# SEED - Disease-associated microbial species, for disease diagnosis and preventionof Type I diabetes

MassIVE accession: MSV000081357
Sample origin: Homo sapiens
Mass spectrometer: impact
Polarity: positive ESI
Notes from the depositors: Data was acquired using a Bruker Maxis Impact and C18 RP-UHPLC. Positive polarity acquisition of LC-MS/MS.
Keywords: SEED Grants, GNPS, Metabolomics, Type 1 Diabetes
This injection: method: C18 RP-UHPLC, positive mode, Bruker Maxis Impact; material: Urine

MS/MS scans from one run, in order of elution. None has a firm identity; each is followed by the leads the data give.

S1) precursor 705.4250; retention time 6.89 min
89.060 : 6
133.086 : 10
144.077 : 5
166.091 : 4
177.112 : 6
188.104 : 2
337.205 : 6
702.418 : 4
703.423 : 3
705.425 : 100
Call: Small ions: 89.060 C4H9O2+. Possible markers: 89.060 (polyethylene glycol unit). No confident formula. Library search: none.

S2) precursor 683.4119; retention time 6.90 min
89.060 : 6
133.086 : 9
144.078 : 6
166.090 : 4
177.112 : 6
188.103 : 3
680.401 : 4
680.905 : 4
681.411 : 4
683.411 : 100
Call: Small ions: 89.060 C4H9O2+. Possible markers: 89.060 (polyethylene glycol unit). No confident formula. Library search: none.

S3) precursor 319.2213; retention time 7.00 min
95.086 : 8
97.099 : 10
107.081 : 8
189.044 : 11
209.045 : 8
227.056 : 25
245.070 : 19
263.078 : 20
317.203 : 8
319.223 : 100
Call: Tentative composition C18H32NaO3+. Another ion of the same compound would help confirm this.

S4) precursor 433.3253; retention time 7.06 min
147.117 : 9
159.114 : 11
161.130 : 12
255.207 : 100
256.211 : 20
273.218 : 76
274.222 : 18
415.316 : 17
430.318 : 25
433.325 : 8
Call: Precursor loses H2O to 415.316. Tentative formulas, best first: C22H45N2O6+ 0.29. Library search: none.

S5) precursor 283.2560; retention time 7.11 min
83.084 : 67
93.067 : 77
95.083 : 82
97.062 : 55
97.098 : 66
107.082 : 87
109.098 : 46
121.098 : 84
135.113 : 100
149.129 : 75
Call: No confident formula. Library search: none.

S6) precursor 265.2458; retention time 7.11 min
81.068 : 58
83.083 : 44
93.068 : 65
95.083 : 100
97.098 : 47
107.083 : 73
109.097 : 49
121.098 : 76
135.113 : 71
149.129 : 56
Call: No confident formula. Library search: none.

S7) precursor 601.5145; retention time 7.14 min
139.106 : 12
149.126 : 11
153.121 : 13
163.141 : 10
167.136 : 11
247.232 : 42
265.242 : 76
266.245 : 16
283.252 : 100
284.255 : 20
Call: No confident formula. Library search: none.

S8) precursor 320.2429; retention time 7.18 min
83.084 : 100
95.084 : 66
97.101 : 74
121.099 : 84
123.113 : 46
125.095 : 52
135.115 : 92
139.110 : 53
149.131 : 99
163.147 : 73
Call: Small ions: 97.101 C7H13+, 83.084 C6H11+. Tentative formulas, best first: C16H34NO5+ 0.36. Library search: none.

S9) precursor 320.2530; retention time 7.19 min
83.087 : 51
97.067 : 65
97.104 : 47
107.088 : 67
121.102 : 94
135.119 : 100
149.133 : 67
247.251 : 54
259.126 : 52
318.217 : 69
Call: Small ions: 97.067 C6H9O+, 83.087 C6H11+. No confident formula. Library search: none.

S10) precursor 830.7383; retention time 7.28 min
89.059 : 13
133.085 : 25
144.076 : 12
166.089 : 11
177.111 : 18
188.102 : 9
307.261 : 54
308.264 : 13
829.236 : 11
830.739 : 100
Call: Small ions: 89.059 C4H9O2+. Possible markers: 89.059 (polyethylene glycol unit). No confident formula. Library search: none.

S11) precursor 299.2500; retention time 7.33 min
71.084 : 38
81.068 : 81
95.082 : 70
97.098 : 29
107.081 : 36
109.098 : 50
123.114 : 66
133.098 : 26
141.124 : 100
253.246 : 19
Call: Precursor loses CH2O2 to 253.246. Small ions: 71.084 C5H11+. No confident formula. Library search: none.

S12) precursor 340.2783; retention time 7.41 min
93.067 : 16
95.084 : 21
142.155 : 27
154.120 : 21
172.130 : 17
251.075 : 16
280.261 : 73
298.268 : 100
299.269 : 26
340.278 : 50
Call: Precursor loses C2H2O to 298.268. No confident formula. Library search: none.

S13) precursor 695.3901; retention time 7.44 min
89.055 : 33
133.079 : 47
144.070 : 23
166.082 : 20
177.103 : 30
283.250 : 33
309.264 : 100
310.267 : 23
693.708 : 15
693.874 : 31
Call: No confident formula. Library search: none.

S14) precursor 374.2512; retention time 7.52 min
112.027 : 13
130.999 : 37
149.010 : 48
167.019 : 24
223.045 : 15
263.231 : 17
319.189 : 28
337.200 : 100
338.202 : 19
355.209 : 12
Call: Tentative composition C19H36NO6+. The call may need more than this one scan. Much of the strong signal is not assigned to this ion.

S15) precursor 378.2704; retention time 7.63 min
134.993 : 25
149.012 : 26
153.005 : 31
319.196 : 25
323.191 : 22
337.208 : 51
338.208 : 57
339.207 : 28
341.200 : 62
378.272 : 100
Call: Precursor loses C3H9N to 319.196. No confident formula. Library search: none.

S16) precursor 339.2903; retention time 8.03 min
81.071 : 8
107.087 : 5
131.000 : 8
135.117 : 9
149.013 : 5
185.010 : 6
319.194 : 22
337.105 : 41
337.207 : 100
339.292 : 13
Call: The ion is C21H39O3+. Another ion of the same compound would help confirm this. Much of the strong signal is not assigned to this ion.

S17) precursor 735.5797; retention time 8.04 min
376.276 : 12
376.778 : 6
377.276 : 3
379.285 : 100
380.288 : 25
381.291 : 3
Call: Likely the lipid MG 18:1 (C21H40O4, [2M+Na]+). Another ion of the same compound would help confirm this. (p = 0.83)

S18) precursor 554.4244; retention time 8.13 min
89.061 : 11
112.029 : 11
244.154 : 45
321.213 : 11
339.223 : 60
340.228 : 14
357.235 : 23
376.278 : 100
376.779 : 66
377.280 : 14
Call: Small ions: 89.061 C4H9O2+. No confident formula. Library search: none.

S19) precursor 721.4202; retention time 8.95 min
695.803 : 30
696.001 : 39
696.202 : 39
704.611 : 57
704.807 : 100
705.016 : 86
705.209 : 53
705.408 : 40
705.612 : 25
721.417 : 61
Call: Tentative composition C36H68KNaO8P+. Another ion of the same compound would help confirm this. Much of the strong signal is not assigned to this ion.

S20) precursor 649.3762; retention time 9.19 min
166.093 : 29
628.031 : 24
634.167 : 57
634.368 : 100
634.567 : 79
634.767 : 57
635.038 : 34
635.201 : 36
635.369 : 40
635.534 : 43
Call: No confident formula. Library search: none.

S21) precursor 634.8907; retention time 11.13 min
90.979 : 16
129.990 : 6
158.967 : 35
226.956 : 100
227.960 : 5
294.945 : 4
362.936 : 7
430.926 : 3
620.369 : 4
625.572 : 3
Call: Likely inorganic or metal-containing ion. (p = 0.80)

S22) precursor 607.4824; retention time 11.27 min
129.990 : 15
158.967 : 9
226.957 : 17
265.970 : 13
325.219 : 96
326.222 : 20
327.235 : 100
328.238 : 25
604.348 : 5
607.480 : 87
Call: Tentative formulas, best first: C33H67O9+ 0.09. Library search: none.

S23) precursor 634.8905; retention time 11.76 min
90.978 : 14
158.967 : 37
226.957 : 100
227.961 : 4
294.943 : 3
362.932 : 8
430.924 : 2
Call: Likely inorganic or metal-containing ion. (p = 0.80)

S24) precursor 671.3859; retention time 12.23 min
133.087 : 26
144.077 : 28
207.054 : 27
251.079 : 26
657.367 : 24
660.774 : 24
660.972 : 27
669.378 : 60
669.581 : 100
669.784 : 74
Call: No confident formula. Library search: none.
